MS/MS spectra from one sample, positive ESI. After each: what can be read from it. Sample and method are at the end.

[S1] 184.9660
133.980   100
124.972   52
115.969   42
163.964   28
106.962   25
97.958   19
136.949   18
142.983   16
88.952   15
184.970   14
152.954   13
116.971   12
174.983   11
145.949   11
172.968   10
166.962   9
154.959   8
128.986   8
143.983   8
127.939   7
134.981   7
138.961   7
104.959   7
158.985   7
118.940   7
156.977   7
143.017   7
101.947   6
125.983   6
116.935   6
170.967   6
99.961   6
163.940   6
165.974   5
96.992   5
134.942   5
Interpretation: Reads as inorganic or metal-containing ion. Estimated probability 0.80. It comes off at 1458 s.

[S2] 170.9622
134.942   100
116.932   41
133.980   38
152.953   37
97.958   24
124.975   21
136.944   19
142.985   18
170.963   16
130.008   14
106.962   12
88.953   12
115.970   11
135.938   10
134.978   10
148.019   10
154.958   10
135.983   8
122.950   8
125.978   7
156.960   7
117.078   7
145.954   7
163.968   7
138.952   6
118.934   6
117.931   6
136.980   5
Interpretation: Reads as inorganic or metal-containing ion. Estimated probability 0.80. It comes off at 1488 s.

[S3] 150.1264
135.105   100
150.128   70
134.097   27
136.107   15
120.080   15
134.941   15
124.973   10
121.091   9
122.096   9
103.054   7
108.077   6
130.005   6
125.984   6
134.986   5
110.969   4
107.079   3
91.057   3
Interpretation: The ion is C10H16N+. A better scan would help confirm this. Estimated probability 0.98. It comes off at 1633 s.
Peak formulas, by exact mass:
150.128 C10H16N+ (precursor)
134.097 C9H12N+ (CH4 lost)
122.096 C8H12N+ (C2H4 lost)
120.080 C8H10N+ (C2H6 lost)

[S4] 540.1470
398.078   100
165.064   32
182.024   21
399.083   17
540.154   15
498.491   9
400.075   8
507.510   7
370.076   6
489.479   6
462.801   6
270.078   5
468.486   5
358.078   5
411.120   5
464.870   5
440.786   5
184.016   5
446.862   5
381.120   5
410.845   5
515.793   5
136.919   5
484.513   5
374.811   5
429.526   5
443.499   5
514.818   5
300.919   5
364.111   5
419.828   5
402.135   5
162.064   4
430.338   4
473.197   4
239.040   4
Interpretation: [M+Na]+ of C23H27N5O7S; a weak lead is piperacillin, CCN1CCN(C(=O)NC(C(=O)NC2C(=O)N3C2SC(C)(C)C3C(=O)O)c2ccccc2)C(=O)C1=O or something close to it. Estimated probability 0.56. It comes off at 1658 s.
Candidates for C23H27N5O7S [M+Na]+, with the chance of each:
piperacillin, CCN1CCN(C(=O)NC(C(=O)NC2C(=O)N3C2SC(C)(C)C3C(=O)O)c2ccccc2)C(=O)C1=O: 56%
none of these: 44%

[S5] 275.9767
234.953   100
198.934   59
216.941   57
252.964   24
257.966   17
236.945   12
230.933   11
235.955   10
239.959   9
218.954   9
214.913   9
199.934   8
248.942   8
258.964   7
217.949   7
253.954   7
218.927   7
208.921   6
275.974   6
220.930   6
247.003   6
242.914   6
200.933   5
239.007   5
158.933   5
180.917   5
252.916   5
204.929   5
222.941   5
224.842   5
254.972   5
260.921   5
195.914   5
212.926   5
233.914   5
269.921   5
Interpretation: Reads as inorganic or metal-containing ion. Estimated probability 0.80. It comes off at 1705 s.

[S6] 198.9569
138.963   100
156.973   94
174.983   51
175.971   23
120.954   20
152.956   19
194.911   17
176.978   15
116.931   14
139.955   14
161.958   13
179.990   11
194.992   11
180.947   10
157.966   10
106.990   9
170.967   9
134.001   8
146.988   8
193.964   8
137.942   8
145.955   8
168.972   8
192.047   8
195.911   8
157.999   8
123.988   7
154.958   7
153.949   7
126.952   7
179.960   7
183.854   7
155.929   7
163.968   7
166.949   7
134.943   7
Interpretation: Reads as inorganic or metal-containing ion. Estimated probability 0.80. It comes off at 1730 s.

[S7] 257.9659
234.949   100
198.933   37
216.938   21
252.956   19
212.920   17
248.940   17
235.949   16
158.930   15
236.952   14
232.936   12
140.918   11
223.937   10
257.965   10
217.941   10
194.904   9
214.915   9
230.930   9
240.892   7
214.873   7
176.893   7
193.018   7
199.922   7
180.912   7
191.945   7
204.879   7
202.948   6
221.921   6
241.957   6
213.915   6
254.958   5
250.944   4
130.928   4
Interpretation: Reads as inorganic or metal-containing ion. Estimated probability 0.80. It comes off at 1754 s.

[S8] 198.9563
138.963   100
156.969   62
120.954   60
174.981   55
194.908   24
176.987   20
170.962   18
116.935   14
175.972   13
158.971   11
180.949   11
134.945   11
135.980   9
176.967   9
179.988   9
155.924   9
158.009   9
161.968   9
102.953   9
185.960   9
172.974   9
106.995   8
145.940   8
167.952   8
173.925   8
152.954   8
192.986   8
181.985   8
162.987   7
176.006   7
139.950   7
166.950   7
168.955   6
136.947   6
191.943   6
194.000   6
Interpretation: Reads as inorganic or metal-containing ion. Estimated probability 0.80. It comes off at 1796 s.

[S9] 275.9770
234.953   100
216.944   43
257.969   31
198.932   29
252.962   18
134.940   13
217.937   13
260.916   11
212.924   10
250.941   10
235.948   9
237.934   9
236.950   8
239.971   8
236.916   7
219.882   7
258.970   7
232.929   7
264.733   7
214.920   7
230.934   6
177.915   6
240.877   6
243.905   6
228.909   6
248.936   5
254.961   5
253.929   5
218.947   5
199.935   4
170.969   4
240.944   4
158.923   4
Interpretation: Reads as inorganic or metal-containing ion. Estimated probability 0.80. It comes off at 2007 s.

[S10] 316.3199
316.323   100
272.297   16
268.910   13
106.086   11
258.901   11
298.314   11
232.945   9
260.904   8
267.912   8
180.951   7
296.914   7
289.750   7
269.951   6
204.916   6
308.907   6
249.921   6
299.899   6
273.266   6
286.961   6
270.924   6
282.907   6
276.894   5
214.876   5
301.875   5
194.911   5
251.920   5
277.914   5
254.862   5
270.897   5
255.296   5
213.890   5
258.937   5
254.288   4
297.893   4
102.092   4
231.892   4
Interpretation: Ion formula probably C19H42NO2+. It comes off at 2030 s.

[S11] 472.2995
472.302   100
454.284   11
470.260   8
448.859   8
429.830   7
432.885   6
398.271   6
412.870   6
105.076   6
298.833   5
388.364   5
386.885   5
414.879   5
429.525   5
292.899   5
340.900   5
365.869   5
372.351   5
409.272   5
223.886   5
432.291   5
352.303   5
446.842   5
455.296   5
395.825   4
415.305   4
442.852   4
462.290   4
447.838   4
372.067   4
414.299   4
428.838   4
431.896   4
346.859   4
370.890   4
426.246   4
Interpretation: The ion is C26H43NNaO5+. This ion alone may not settle the call. It comes off at 2069 s.

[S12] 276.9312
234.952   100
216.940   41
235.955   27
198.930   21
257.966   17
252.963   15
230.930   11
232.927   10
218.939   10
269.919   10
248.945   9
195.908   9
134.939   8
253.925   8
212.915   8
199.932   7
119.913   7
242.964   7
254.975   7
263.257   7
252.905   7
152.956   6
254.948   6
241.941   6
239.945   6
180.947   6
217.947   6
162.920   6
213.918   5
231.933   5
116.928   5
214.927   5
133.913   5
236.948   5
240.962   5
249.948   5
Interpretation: Reads as inorganic or metal-containing ion. Estimated probability 0.80. It comes off at 2120 s.

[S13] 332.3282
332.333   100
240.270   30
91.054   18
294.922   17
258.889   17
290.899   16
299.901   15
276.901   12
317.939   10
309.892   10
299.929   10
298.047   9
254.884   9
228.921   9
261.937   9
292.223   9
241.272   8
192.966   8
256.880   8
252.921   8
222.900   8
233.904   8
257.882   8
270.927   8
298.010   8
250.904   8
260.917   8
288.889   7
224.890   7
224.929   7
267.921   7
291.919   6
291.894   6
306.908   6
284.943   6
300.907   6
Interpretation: [M]+ of C23H42N; a weak lead is Benzyl-dimethyl-tetradecylammonium, CCCCCCCCCCCCCC[N+](C)(C)Cc1ccccc1 or something close to it. It comes off at 2199 s.

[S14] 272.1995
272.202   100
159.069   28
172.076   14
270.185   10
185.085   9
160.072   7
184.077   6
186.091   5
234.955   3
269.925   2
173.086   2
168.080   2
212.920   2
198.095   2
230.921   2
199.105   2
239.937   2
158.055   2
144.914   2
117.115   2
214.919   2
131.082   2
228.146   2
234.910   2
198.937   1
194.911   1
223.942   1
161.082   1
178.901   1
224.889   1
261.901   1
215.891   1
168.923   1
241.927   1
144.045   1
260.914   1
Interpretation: [M+H]+ of C18H25NO; best candidate, uncertain: 2-Nonylquinolin-4(1h)-One, CCCCCCCCCc1cc(=O)c2ccccc2[nH]1. Class: Quinolines and derivatives. Estimated probability 0.61. It comes off at 2285 s.
Peak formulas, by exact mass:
272.202 C18H26NO+ (precursor)
186.091 C12H12NO+ (C6H14 lost)
172.076 C11H10NO+
144.045 C9H6NO+
Candidates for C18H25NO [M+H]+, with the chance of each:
2-Nonylquinolin-4(1h)-One, CCCCCCCCCc1cc(=O)c2ccccc2[nH]1: 61%
3-methyl-2-octyl-1H-quinolin-4-one, CCCCCCCCc1[nH]c2ccccc2c(=O)c1C: 4%
none of these: 35%

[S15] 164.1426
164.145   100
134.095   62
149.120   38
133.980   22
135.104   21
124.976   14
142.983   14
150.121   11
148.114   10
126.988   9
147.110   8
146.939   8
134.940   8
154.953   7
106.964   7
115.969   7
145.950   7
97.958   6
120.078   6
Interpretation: Ion formula probably C11H18N+. It comes off at 2330 s.

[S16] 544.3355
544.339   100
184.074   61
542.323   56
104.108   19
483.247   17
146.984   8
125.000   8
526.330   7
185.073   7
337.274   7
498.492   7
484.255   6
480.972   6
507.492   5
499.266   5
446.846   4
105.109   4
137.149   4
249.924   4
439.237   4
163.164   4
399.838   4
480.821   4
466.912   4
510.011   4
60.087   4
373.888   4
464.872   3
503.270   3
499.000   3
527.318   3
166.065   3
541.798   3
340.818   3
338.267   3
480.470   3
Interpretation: Tentatively the lipid LPC 20:4 (C28H50NO7P, [M+H]+). Estimated probability 0.67. It comes off at 2390 s.
Peak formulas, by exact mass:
544.339 C28H51NO7P+ (precursor)
527.318 C28H48O7P+ (NH3 lost)
526.330 C28H49NO6P+ (H2O lost)
338.267 C20H36NO3+
337.274 C21H37O3+
184.074 C5H15NO4P+
166.065 C12H8N+
146.984 C4H4O4P+
125.000 C2H6O4P+
104.108 C5H14NO+

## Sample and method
Source: Homo sapiens
Instrument: maXis
Study design: Metabolomics of human cystic fibrosis lung tissue samples analysed by mass spectrometry.
Run details: clinical group: cystic fibrosis; material: lung tissue; method: maXis instrument
Title: CysticFibrosis LungTissue
Repository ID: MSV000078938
